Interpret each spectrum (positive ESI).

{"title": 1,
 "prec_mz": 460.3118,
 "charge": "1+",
 "peaks": [[87.044, 104, "C4H7O2+"], [89.060, 999, "C4H9O2+"], [90.063, 49], [103.039, 292, "C4H7O3+"], [107.070, 87, "C4H11O3+"], [122.071, 44], [123.079, 43], [131.070, 48, "C6H11O3+"], [133.086, 745, "C6H13O3+"], [134.090, 47], [177.112, 81, "C8H17O4+"]]}
Call: Tentatively PEG-10EO, CCOCCOCCOCCOCCOCCOCCOCCOCCOCCO (C20H42O10, [M+NH4]+). Retention time: 5.5 min.
Chance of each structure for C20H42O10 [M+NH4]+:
PEG-10EO, CCOCCOCCOCCOCCOCCOCCOCCOCCOCCO 51%
none of these 49%

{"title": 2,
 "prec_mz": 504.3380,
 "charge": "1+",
 "peaks": [[87.044, 149, "C4H7O2+"], [89.060, 999, "C4H9O2+"], [103.039, 612, "C4H7O3+"], [107.070, 105, "C4H11O3+"], [131.070, 57, "C6H11O3+"], [133.086, 628, "C6H13O3+"], [147.066, 51, "C6H11O4+"], [177.112, 77, "C8H17O4+"]]}
Call: Likely formula C22H46O11 ([M+NH4]+, ion C22H50NO11+). Class: Organooxygen compounds. Retention time: 5.5 min.
Chance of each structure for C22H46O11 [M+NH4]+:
CCOCCOCCOCCOCCOCCOCCOCCOCCOCCOCCO 10%
OCCOCCOCCOCCOCCCCOCCOCCOCCOCCOCCO 7%
none of these 83%

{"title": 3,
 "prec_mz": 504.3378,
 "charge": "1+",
 "peaks": [[87.044, 127, "C4H7O2+"], [89.060, 999, "C4H9O2+"], [90.063, 53], [103.039, 373, "C4H7O3+"], [107.070, 105, "C4H11O3+"], [122.071, 41], [133.086, 673, "C6H13O3+"], [177.112, 69, "C8H17O4+"]]}
Call: Likely formula C22H46O11 ([M+NH4]+, ion C22H50NO11+). Retention time: 6.0 min.
Chance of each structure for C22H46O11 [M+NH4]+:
CCOCCOCCOCCOCCOCCOCCOCCOCCOCCOCCO 10%
OCCOCCOCCOCCOCCCCOCCOCCOCCOCCOCCO 7%
none of these 83%

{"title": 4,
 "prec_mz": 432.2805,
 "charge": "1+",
 "peaks": [[87.044, 50, "C4H7O2+"], [89.060, 999, "C4H9O2+ (piece *CCOCCO)"], [107.070, 95, "C4H11O3+ (piece *OCCOCCO)"], [122.072, 44], [133.086, 642, "C6H13O3+ (piece *CCOCCOCCO)"], [177.113, 74], [253.112, 107], [281.107, 181]]}
Call: Likely Nonaethylene glycol, OCCOCCOCCOCCOCCOCCOCCOCCOCCO (C18H38O10, [M+NH4]+). Retention time: 5.5 min.
Chance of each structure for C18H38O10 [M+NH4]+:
Nonaethylene glycol, OCCOCCOCCOCCOCCOCCOCCOCCOCCO 84%
none of these 16%

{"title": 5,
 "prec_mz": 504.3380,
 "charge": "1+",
 "peaks": [[87.044, 123, "C4H7O2+"], [89.059, 999, "C4H9O2+"], [90.063, 69], [103.039, 396, "C4H7O3+"], [107.070, 88, "C4H11O3+"], [131.070, 43, "C6H11O3+"], [133.086, 648, "C6H13O3+"], [134.090, 43], [177.112, 72, "C8H17O4+"]]}
Call: Likely formula C22H46O11 ([M+NH4]+, ion C22H50NO11+). Class: Organooxygen compounds. Retention time: 6.0 min.
Chance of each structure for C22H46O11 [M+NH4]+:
CCOCCOCCOCCOCCOCCOCCOCCOCCOCCOCCO 10%
OCCOCCOCCOCCOCCCCOCCOCCOCCOCCOCCO 7%
none of these 83%

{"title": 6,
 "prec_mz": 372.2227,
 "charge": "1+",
 "peaks": [[59.049, 62, "C3H7O+"], [89.059, 265, "C4H9O2+ (piece *CCOCCO)"], [117.054, 999, "C5H9O3+"], [133.086, 174, "C6H13O3+ (piece *CCOCCOCCO)"], [161.081, 51, "C7H13O4+"], [372.222, 67, "precursor"]]}
Call: Likely COC(=O)COCCOCCOCCOCCOCCOCCO (C15H30O9, [M+NH4]+). Retention time: 5.9 min.
Chance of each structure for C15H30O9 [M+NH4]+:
COC(=O)COCCOCCOCCOCCOCCOCCO 73%
O=C(O)CCOCCOCCOCCOCCOCCOCCO 5%
none of these 22%

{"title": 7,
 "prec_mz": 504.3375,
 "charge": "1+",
 "peaks": [[87.044, 132, "C4H7O2+"], [89.060, 999, "C4H9O2+"], [103.039, 595, "C4H7O3+"], [103.075, 58, "C5H11O2+"], [107.070, 110, "C4H11O3+"], [123.079, 42], [131.070, 65, "C6H11O3+"], [133.086, 671, "C6H13O3+"], [147.065, 42, "C6H11O4+"], [177.112, 80, "C8H17O4+"]]}
Call: Likely formula C22H46O11 ([M+NH4]+, ion C22H50NO11+). Retention time: 5.5 min.
Chance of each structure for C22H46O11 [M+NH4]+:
CCOCCOCCOCCOCCOCCOCCOCCOCCOCCOCCO 10%
OCCOCCOCCOCCOCCCCOCCOCCOCCOCCOCCO 7%
none of these 83%

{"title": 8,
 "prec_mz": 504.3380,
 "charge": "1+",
 "peaks": [[87.044, 117, "C4H7O2+"], [89.060, 999, "C4H9O2+"], [90.063, 44], [103.039, 399, "C4H7O3+"], [107.070, 81, "C4H11O3+"], [131.071, 47, "C6H11O3+"], [133.086, 650, "C6H13O3+"], [177.112, 72, "C8H17O4+"]]}
Call: Likely formula C22H46O11 ([M+NH4]+, ion C22H50NO11+). Class: Organooxygen compounds. Retention time: 6.1 min.
Chance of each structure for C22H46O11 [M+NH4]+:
CCOCCOCCOCCOCCOCCOCCOCCOCCOCCOCCO 10%
OCCOCCOCCOCCOCCCCOCCOCCOCCOCCOCCO 7%
none of these 83%

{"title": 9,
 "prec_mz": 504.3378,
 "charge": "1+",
 "peaks": [[87.044, 130, "C4H7O2+"], [89.059, 999, "C4H9O2+"], [103.039, 468, "C4H7O3+"], [107.070, 97, "C4H11O3+"], [122.071, 45], [123.079, 41], [131.070, 55, "C6H11O3+"], [133.086, 654, "C6H13O3+"], [177.112, 75, "C8H17O4+"]]}
Call: Likely formula C22H46O11 ([M+NH4]+, ion C22H50NO11+). Retention time: 5.8 min.
Chance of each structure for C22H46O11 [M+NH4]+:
CCOCCOCCOCCOCCOCCOCCOCCOCCOCCOCCO 10%
OCCOCCOCCOCCOCCCCOCCOCCOCCOCCOCCO 7%
none of these 83%

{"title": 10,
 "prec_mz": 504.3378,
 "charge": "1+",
 "peaks": [[87.044, 128, "C4H7O2+"], [89.060, 999, "C4H9O2+"], [103.039, 462, "C4H7O3+"], [107.070, 100, "C4H11O3+"], [131.070, 51, "C6H11O3+"], [133.086, 620, "C6H13O3+"], [147.065, 45, "C6H11O4+"], [177.112, 71, "C8H17O4+"]]}
Call: Likely formula C22H46O11 ([M+NH4]+, ion C22H50NO11+). Class: Organooxygen compounds. Retention time: 5.6 min.
Chance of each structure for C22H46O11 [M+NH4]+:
CCOCCOCCOCCOCCOCCOCCOCCOCCOCCOCCO 10%
OCCOCCOCCOCCOCCCCOCCOCCOCCOCCOCCO 7%
none of these 83%

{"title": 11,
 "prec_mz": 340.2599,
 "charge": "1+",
 "peaks": [[96.081, 61, "C6H10N+"], [100.112, 49, "C6H14N+"], [114.091, 119, "C6H12NO+"], [208.119, 83], [209.165, 429, "C12H21N2O+ loss of C6H13NO2"], [213.196, 172, "C12H25N2O+ loss of C6H9NO2"], [226.192, 92, "C12H24N3O+ loss of C6H10O2"], [227.176, 222, "C12H23N2O2+ loss of C6H11NO"], [250.129, 64], [322.249, 999, "C18H32N3O2+ loss of H2O"], [340.260, 731, "precursor"]]}
Call: Likely formula C18H33N3O3 ([M+H]+, ion C18H34N3O3+). Retention time: 5.3 min.
Chance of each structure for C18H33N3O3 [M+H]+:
O=C1CCCCCNC(=O)CCCCCNC(=O)CCCCCN1 20%
O=C1CCCCCNC(=O)CCCCC(=O)NCCCCCCN1 (in silico) 15%
none of these 65%

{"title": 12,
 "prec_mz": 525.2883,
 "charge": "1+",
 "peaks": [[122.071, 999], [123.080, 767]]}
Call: The ion is C22H46NaO12+. This ion alone may not settle the call. Retention time: 6.2 min.

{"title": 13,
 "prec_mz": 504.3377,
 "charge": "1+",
 "peaks": [[87.044, 136, "C4H7O2+"], [89.060, 999, "C4H9O2+"], [90.063, 45], [103.039, 498, "C4H7O3+"], [107.070, 111, "C4H11O3+"], [122.071, 63], [131.070, 64, "C6H11O3+"], [133.086, 674, "C6H13O3+"], [177.112, 78, "C8H17O4+"]]}
Call: Likely formula C22H46O11 ([M+NH4]+, ion C22H50NO11+). Retention time: 5.7 min.
Chance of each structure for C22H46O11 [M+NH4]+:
CCOCCOCCOCCOCCOCCOCCOCCOCCOCCOCCO 10%
OCCOCCOCCOCCOCCCCOCCOCCOCCOCCOCCO 7%
none of these 83%

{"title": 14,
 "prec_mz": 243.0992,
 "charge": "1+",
 "peaks": [[55.054, 79, "C4H7+ loss of C4H13O6P"], [57.070, 126, "C4H9+ loss of C4H11O6P"], [73.065, 55, "C4H9O+ loss of C4H11O5P"], [83.085, 121, "C6H11+ loss of C2H9O6P"], [89.060, 999, "C4H9O2+ loss of C4H11O4P"], [98.984, 404, "H4O4P+ loss of C8H16O2"], [101.096, 314, "C6H13O+ loss of C2H7O5P"], [107.070, 86, "C4H11O3+ loss of C4H9O3P"], [125.000, 226, "C2H6O4P+ loss of C6H14O2"], [145.122, 65, "C8H17O2+ loss of H3PO4"], [187.037, 106, "C4H12O6P+ loss of C4H8"], [243.099, 58, "precursor"]]}
Call: Tentatively 2-(2-butoxyethoxy)ethyl dihydrogen phosphate, CCCCOCCOCCOP(=O)(O)O (C8H19O6P, [M+H]+). Retention time: 5.6 min.
Chance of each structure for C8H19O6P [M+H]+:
2-(2-butoxyethoxy)ethyl dihydrogen phosphate, CCCCOCCOCCOP(=O)(O)O 68%
none of these 32%

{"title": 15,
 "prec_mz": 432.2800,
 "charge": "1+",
 "peaks": [[87.044, 56, "C4H7O2+"], [89.060, 999, "C4H9O2+ (piece *CCOCCO)"], [107.070, 101, "C4H11O3+ (piece *OCCOCCO)"], [122.071, 48], [133.086, 645, "C6H13O3+ (piece *CCOCCOCCO)"], [177.113, 72, "C8H17O4+ (piece *CCOCCOCCOCCO)"], [253.112, 50], [281.107, 89]]}
Call: Likely Nonaethylene glycol, OCCOCCOCCOCCOCCOCCOCCOCCOCCO (C18H38O10, [M+NH4]+). Retention time: 5.3 min.
Chance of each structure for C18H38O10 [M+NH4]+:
Nonaethylene glycol, OCCOCCOCCOCCOCCOCCOCCOCCOCCO 85%
none of these 15%

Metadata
Source given for the study: environmental samples
Mass spectrometer: Q Exactive
Study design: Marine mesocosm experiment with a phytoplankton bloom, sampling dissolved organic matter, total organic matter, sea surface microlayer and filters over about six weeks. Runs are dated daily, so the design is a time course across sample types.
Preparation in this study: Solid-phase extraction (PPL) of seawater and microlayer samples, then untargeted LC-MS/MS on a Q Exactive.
Sample metadata: material: total organic matter; extract: solid-phase extraction (PPL); setting: seaspray mesocosm
Title: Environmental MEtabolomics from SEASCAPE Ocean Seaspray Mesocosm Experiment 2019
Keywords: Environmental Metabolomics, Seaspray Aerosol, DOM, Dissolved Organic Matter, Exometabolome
